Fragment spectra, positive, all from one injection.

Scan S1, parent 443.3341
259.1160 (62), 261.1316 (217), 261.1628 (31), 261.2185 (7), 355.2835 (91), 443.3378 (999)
Tentative formulas, best first: C25H47O6+, score 0.14. RT = 9.4 min

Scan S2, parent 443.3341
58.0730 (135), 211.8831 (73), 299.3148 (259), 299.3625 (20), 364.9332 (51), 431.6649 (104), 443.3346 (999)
Best ion formula, uncertain: C23H48NaO6+. This scan alone may not settle the call. RT = 9.5 min

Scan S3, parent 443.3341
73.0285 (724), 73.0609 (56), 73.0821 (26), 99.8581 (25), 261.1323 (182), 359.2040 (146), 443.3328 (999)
Best ion formula, uncertain: C23H48NaO6+. This scan alone may not settle the call. RT = 9.6 min.
Ranked candidates for C23H48O6 [M+Na]+: 2-[2-[2-[2-(2-tridecoxyethoxy)ethoxy]ethoxy]ethoxy]ethanol, CCCCCCCCCCCCCOCCOCCOCCOCCOCCO 0.20; CC(C)CCCCCCCCCCOCCOCCOCCOCCOCCO 0.03; none of these 0.77

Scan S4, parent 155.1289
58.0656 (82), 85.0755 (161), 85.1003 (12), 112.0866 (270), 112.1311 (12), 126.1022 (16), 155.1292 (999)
[M+H]+ of C7H14N4; a weak lead is 1,3,6,8-tetrazatricyclo[4.3.1.13,8]undecane, C1CN2CN3CN1CN(C2)C3 or something close to it. RT = 9.8 min.
Ranked candidates: 1,3,6,8-tetrazatricyclo[4.3.1.13,8]undecane, C1CN2CN3CN1CN(C2)C3 as [M+H]+ 0.39; 2-methyl-1,3,5,7-tetrazatricyclo[3.3.1.13,7]decane, CC1N2CN3CN(C2)CN1C3 as [M+H]+ 0.08; 1-methyl-3,5,7-triaza-1-azoniatricyclo[3.3.1.13,7]decane, C[N+]12CN3CN(CN(C3)C1)C2 as [M]+ 0.05; none of these 0.48

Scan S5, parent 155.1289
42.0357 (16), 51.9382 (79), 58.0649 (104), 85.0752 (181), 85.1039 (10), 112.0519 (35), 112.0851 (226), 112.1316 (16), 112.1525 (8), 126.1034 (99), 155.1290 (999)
Ion C7H15N4+, likely [M+H]+ of C7H14N4; structure open. This scan alone may not settle the call. RT = 9.8 min.
Ranked candidates: 1,3,6,8-tetrazatricyclo[4.3.1.13,8]undecane, C1CN2CN3CN1CN(C2)C3 as [M+H]+ 0.35; 2-methyl-1,3,5,7-tetrazatricyclo[3.3.1.13,7]decane, CC1N2CN3CN(C2)CN1C3 as [M+H]+ 0.07; 1-methyl-3,5,7-triaza-1-azoniatricyclo[3.3.1.13,7]decane, C[N+]12CN3CN(CN(C3)C1)C2 as [M]+ 0.05; none of these 0.53

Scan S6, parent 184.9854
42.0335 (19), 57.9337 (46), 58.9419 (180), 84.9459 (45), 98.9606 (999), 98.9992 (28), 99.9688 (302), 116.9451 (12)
Likely inorganic or metal-containing ion. RT = 9.8 min

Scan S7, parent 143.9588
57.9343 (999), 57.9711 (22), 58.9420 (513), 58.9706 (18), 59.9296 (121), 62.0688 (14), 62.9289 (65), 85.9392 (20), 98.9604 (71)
Likely inorganic or metal-containing ion. RT = 9.8 min

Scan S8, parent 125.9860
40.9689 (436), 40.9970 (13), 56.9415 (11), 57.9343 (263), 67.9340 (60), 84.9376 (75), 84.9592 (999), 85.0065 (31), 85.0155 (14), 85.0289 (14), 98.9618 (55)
Likely inorganic or metal-containing ion. This scan alone may not settle the call. RT = 9.9 min

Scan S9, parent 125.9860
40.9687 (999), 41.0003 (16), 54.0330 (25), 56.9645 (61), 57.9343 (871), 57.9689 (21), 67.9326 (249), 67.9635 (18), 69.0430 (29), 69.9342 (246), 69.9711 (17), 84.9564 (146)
Likely inorganic or metal-containing ion. RT = 9.9 min

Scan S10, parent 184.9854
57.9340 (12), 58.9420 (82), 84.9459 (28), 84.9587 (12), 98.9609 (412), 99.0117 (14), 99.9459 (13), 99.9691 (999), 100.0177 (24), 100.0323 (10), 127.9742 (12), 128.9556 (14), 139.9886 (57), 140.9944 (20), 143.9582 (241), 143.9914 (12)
Likely inorganic or metal-containing ion. RT = 9.9 min

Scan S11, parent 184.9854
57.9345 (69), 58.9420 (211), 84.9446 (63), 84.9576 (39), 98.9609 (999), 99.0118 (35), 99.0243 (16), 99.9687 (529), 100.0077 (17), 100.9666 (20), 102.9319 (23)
Likely inorganic or metal-containing ion. RT = 9.9 min

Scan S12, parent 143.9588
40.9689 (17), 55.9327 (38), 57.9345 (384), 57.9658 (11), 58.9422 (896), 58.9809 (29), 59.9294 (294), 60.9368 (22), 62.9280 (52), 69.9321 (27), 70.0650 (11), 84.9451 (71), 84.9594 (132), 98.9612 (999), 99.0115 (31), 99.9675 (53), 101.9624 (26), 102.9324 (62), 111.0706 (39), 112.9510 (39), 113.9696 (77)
Likely inorganic or metal-containing ion. RT = 9.9 min

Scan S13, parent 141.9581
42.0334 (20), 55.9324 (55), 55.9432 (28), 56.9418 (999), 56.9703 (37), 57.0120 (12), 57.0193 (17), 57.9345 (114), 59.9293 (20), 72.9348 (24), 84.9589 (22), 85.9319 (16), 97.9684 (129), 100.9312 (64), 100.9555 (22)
Likely inorganic or metal-containing ion. RT = 9.9 min

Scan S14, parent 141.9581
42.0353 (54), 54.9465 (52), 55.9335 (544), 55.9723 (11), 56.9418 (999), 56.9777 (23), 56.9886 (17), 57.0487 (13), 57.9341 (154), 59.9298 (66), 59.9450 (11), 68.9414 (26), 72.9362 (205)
Likely inorganic or metal-containing ion. RT = 9.9 min

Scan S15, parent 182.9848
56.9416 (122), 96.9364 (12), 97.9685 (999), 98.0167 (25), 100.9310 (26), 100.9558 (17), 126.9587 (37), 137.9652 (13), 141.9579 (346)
Probably not a sample metabolite as such: iron adduct ion, FeC5H7N2O2+. RT = 9.9 min

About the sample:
Source: Thapsia garganica
Preparation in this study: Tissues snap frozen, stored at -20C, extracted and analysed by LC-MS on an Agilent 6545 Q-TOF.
Project: Thapsia Chemical Defense
Accession: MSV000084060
